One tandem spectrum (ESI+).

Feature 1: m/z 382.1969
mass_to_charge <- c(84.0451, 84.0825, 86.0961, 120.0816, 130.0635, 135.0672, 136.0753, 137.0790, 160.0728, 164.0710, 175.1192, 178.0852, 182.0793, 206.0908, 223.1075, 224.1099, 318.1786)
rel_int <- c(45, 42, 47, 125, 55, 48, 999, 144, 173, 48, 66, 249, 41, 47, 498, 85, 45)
ion <- c("C4H6NO+", NA, "C5H12N+", NA, NA, NA, "C8H10NO+", NA, NA, "C9H10NO2+", NA, "C10H12NO2+", NA, NA, "C11H15N2O3+", NA, NA)
What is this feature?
Ion C18H28N3O6+, likely [M+H]+ of C18H27N3O6; structure open. Eluted at 206 s.
Chance of each structure for C18H27N3O6 [M+H]+: 0.10 Tyr-Ser-Leu, CC(C)CC(NC(=O)C(CO)NC(=O)C(N)Cc1ccc(O)cc1)C(=O)O | 0.07 Ser-Tyr-Leu, CC(C)CC(NC(=O)C(Cc1ccc(O)cc1)NC(=O)C(N)CO)C(=O)O | 0.03 Ser-Tyr-Ile, CCC(C)C(NC(=O)C(Cc1ccc(O)cc1)NC(=O)C(N)CO)C(=O)O | 0.80 other

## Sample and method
Source: Acinonyx jubatus
Instrument: maXis
Health: healthy
Method: C18 positive ESI maXis
Material: feces
Time: Day 7
Treatment: diet change to new meat diet
Data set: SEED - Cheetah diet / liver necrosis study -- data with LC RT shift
